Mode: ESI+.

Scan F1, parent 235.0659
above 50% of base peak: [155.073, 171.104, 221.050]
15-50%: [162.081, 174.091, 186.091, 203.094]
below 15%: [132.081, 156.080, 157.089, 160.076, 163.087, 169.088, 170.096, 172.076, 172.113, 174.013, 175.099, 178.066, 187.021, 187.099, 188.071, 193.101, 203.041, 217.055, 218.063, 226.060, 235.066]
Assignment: Best ion formula, uncertain: C10H11N4OS+. Estimated probability 0.80. Eluted at 35.2 min.
Peak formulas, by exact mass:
221.050 = C9H9N4OS+ loss of CH2
235.066 = C10H11N4OS+ (precursor)

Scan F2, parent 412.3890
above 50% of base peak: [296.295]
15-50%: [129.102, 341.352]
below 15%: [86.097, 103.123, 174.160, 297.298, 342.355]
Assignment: Best ion formula, uncertain: C24H50N3O2+. Estimated probability 0.88. Eluted at 35.5 min.
Peak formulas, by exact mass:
129.102 = C6H13N2O+
296.295 = C19H38NO+
341.352 = C21H45N2O+ loss of C3H5NO

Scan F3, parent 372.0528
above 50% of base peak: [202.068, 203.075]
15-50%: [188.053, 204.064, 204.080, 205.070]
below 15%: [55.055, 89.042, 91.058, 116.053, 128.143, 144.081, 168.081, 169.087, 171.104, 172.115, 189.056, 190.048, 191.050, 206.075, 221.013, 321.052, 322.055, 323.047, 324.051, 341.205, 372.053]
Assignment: Formula candidates: C18H14NO6S+ (score 0.35, explains 96%). Eluted at 36.3 min.

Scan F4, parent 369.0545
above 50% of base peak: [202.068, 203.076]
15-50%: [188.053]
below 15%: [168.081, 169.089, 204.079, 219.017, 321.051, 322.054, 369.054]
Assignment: Likely formula C19H16N2S3 ([M+H]+, ion C19H17N2S3+). Estimated probability 0.77. Eluted at 36.8 min.
Peak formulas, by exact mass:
188.053 = C11H10NS+
202.068 = C12H12NS+
321.051 = C18H13N2S2+ loss of CH4S
369.054 = C19H17N2S3+ (precursor)

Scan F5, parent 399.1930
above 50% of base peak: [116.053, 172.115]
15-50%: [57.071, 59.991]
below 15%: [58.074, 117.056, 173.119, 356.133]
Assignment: Best ion formula, uncertain: C18H36N2NaS3+. Estimated probability 0.59. Eluted at 37.2 min.
Candidates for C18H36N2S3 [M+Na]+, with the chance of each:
dibutylcarbamothioyl N,N-dibutylcarbamodithioate, CCCCN(CCCC)C(=S)SC(=S)N(CCCC)CCCC 27%
something else 73%
Peak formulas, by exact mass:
57.071 = C4H9+
59.991 = CH2NS+
116.053 = C5H10NS+
172.115 = C9H18NS+

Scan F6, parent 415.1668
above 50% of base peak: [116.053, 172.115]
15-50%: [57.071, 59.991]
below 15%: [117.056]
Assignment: Small ions: 57.071 C4H9+. Formula candidates: C22H27N2O4S+ (score 0.27, explains 100%). Eluted at 37.4 min.

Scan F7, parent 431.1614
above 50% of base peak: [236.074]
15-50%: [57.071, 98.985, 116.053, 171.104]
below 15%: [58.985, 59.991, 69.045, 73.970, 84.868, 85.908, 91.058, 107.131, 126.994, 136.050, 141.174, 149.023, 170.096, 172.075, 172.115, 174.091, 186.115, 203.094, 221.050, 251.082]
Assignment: Likely formula C18H36N2OS3 ([M+K]+, ion C18H36KN2OS3+). Another ion of the same compound would help confirm this. Estimated probability 0.76. Eluted at 38.2 min.
Peak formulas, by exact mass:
57.071 = C4H9+
116.053 = C5H10NS+
172.115 = C9H18NS+

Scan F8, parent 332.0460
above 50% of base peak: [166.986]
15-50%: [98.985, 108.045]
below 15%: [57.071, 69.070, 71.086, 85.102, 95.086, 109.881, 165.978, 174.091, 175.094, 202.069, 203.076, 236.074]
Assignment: Likely formula C13H15N3O3S ([M+K]+, ion C13H15KN3O3S+). Another ion of the same compound would help confirm this. Estimated probability 0.82. Eluted at 38.8 min.
Peak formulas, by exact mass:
57.071 = C4H9+
69.070 = C5H9+
71.086 = C5H11+
95.086 = C7H11+
98.985 = C2H4KO2+
108.045 = C6H6NO+
166.986 = C4H4KN2O3+
202.069 = C12H12NS+

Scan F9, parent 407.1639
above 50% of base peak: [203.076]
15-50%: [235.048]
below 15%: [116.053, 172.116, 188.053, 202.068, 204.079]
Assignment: Formula candidates: C20H27N2O5S+ (score 0.15, explains 100%). Eluted at 38.9 min.

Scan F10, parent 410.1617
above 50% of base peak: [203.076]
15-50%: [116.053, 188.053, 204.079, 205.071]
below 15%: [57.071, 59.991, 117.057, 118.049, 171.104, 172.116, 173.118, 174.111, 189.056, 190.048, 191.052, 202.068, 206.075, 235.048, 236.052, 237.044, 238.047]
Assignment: Small ions: 57.071 C4H9+. Formula candidates: C20H28NO6S+ (score 0.32, explains 100%). Eluted at 39.0 min.

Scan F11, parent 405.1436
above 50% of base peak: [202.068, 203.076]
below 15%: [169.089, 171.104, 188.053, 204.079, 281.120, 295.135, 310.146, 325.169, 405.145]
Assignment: Best ion formula, uncertain: C24H25N2S2+. Estimated probability 0.86. Eluted at 40.1 min.
Peak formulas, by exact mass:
188.053 = C11H10NS+
202.068 = C12H12NS+
405.145 = C24H25N2S2+ (precursor)

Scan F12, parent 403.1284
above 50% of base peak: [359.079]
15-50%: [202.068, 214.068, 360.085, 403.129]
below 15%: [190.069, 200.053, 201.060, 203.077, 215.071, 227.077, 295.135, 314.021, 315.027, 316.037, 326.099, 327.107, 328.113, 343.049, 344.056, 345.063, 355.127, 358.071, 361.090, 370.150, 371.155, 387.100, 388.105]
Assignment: Best ion formula, uncertain: C24H23N2S2+. Estimated probability 0.59. Eluted at 40.1 min.
Peak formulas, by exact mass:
202.068 = C12H12NS+
214.068 = C13H12NS+
358.071 = C22H16NS2+ loss of C2H7N
403.129 = C24H23N2S2+ (precursor)

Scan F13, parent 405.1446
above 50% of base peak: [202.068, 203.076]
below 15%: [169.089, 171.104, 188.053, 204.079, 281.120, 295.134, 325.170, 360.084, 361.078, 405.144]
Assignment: Best ion formula, uncertain: C24H25N2S2+. Estimated probability 0.86. Eluted at 40.9 min.
Peak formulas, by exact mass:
188.053 = C11H10NS+
202.068 = C12H12NS+
405.144 = C24H25N2S2+ (precursor)

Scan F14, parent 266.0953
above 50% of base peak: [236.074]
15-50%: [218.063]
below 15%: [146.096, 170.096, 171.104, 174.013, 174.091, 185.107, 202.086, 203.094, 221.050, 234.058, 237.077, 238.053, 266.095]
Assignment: Reads as metal adduct ion. Estimated probability 0.78. Eluted at 41.7 min.

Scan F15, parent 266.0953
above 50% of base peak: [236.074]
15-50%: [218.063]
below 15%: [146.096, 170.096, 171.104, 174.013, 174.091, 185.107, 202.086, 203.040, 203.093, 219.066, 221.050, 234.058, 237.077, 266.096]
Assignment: Reads as metal adduct ion. Estimated probability 0.78. Eluted at 42.4 min.

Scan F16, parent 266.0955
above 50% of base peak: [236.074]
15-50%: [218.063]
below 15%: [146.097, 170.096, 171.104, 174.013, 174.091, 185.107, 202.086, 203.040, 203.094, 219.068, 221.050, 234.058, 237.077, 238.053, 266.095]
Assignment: Reads as metal adduct ion. Estimated probability 0.78. Eluted at 43.1 min.

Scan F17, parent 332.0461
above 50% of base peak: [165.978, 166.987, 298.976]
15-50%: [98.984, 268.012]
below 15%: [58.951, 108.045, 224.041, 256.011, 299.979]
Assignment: Likely formula C13H15N3O3S ([M+K]+, ion C13H15KN3O3S+). Another ion of the same compound would help confirm this. Estimated probability 0.86. Eluted at 43.6 min.
Peak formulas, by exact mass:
98.984 = C2H4KO2+
108.045 = C6H6NO+
166.987 = C4H4KN2O3+
256.011 = C10H7KN3O3+ loss of C3H8S
268.012 = C11H7KN3O3+ loss of C2H8S

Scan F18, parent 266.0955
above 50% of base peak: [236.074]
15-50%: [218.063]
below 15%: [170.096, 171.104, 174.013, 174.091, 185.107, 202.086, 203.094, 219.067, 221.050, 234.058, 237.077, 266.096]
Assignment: Reads as metal adduct ion. Estimated probability 0.78. Eluted at 43.8 min.

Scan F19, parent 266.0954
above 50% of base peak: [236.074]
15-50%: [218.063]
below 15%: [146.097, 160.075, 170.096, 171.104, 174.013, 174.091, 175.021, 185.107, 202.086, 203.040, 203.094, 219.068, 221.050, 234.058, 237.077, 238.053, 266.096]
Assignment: Reads as metal adduct ion. Estimated probability 0.78. Eluted at 44.3 min.

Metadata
Source given for the study: environmental samples
Method: carbonyl derivatization
Material: fracking fluid
Project: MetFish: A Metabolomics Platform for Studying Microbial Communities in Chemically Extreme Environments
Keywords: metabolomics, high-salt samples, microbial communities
